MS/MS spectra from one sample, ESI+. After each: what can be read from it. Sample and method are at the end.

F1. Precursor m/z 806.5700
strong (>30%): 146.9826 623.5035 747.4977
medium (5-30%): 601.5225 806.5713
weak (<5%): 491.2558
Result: Tentative composition C44H82NNaO8P+. This scan alone may not settle the call. Estimated probability 0.73. RT = 19.3 min.
Peak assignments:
  146.9826: C2H5NaO4P+
  601.5225: C39H69O4+
  747.4977: C41H73NaO8P+ loss of C3H9N
  806.5713: C44H82NNaO8P+ (precursor)

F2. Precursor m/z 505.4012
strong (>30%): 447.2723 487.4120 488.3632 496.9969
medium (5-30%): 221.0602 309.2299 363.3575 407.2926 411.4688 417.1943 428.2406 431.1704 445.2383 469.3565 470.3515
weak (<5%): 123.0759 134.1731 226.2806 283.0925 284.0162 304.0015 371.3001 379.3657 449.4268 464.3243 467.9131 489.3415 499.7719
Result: Tentative composition C30H53N2O4+. This scan alone may not settle the call. RT = 19.4 min

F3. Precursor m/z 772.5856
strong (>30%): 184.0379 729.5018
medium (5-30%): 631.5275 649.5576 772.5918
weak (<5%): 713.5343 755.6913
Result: Ion C43H83NO8P+, likely [M+H]+ of C43H82NO8P; structure open. Likely class: Glycerophospholipids. This scan alone may not settle the call. Estimated probability 0.87. RT = 19.8 min.
Peak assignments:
  184.0379: C4H11NO5P+
  649.5576: C37H78O6P+
  772.5918: C43H83NO8P+ (precursor)

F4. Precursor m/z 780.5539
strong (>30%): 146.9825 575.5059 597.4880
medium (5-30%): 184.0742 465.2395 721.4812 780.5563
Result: Ion C42H80NNaO8P+, likely [M+Na]+ of C42H80NO8P; structure open. Estimated probability 0.83. RT = 18.9 min.
Peak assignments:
  146.9825: C2H5NaO4P+
  465.2395: C23H39NaO6P+
  575.5059: C37H67O4+
  721.4812: C39H71NaO8P+ loss of C3H9N
  780.5563: C42H80NNaO8P+ (precursor)

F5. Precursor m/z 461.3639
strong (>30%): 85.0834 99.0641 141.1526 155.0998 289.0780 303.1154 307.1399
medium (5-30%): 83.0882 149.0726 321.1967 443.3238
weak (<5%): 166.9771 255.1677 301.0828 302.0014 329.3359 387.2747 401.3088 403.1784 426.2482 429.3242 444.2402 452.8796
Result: Tentative composition C29H49O4+. This scan alone may not settle the call. Much of the strong signal is not assigned to this ion. RT = 18.9 min

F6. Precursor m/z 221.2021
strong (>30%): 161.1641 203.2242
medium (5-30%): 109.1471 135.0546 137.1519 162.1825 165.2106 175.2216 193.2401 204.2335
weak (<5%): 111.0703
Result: Tentative composition C14H25N2+. This scan alone may not settle the call. RT = 19.7 min

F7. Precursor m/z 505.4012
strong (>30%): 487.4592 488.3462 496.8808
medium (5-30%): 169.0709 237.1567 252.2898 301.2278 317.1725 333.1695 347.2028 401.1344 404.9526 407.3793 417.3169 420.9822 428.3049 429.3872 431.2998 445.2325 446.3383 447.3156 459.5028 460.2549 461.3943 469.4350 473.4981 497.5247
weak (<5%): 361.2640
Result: Tentative composition C30H53N2O4+. This scan alone may not settle the call. RT = 19.0 min

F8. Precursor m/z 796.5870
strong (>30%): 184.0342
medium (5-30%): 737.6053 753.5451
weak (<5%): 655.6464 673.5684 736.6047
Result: Tentative composition C45H83NO8P+. RT = 19.5 min

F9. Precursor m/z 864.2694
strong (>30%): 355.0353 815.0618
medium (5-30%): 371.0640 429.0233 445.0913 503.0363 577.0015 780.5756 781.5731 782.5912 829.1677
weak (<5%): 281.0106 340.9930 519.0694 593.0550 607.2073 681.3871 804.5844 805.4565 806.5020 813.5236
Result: Reads as siloxane background ion. This scan alone may not settle the call. Estimated probability 0.93. RT = 18.8 min

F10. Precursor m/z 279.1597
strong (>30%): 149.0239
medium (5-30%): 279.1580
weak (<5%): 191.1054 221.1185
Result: Ion C16H23O4+, likely [M+H]+ of C16H22O4; structure open. Estimated probability 0.78. RT = 18.3 min.
Structure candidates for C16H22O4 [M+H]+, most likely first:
  Dibutyl phthalate, CCCCOC(=O)c1ccccc1C(=O)OCCCC: 0.30
  Octyl hydrogen phthalate, CCCCCCCCOC(=O)c1ccccc1C(=O)O: 0.06
  Diisobutyl phthalate, CC(C)COC(=O)c1ccccc1C(=O)OCC(C)C: 0.06
  something else: 0.58
Peak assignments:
  149.0239: C8H5O3+
  279.1580: C16H23O4+ (precursor)

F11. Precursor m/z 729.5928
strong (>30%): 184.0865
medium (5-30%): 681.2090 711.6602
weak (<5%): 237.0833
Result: Ion C41H82N2O6P+, likely [M+H]+ of C41H81N2O6P; structure open. Likely class: Sphingolipids. Estimated probability 0.76. RT = 18.3 min

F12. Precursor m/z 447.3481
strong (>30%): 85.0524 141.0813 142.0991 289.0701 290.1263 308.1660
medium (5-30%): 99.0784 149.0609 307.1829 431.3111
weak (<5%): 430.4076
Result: Tentative composition C28H47O4+. Much of the strong signal is not assigned to this ion. RT = 18.1 min

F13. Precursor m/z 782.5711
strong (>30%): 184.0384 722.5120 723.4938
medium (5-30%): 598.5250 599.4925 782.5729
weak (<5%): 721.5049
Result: Tentative composition C44H81NO8P+. This scan alone may not settle the call. RT = 18.7 min

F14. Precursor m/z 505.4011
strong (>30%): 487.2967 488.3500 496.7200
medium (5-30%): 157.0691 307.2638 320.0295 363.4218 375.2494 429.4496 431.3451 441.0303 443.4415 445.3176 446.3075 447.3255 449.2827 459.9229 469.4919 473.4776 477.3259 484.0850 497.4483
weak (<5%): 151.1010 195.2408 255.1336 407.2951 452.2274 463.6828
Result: Tentative composition C30H53N2O4+. This scan alone may not settle the call. RT = 18.1 min

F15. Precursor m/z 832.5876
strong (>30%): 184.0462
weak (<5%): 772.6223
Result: Tentative composition C48H83NO8P+. This scan alone may not settle the call. RT = 18.1 min

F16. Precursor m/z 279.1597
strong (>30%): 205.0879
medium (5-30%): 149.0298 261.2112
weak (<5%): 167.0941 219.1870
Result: Composition C16H23O4+; not identified further. This scan alone may not settle the call. RT = 19.0 min

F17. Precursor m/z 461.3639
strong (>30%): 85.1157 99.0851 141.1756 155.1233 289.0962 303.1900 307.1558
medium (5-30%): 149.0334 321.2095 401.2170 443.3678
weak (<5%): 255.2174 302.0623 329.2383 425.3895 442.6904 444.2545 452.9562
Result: Composition C29H49O4+; not identified further. This scan alone may not settle the call. Much of the strong signal is not assigned to this ion. RT = 19.6 min

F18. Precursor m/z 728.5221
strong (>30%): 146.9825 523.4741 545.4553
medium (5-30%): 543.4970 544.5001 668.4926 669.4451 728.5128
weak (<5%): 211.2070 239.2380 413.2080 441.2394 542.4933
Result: Ion C38H76NNaO8P+, likely [M+Na]+ of C38H76NO8P; structure open. Likely class: Glycerophospholipids. Estimated probability 0.89. RT = 18.0 min.
Peak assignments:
  146.9825: C2H5NaO4P+
  441.2394: C21H39NaO6P+
  523.4741: C33H63O4+
  545.4553: C33H62NaO4+

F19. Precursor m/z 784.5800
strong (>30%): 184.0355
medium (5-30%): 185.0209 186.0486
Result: Tentative composition C44H81NO8P+. What was isolated is the M+2 isotope of that ion. RT = 18.6 min

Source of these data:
Mass spectrometer: LTQ Velos ETD
Method: LC-MS/MS lipidomics, positive mode
Run type: pooled QC
Study: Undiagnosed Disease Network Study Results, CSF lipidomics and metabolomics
Keywords: metabolomics, lipidomics, rare disease, cerebrospinal fluid, undiagnosed diseases
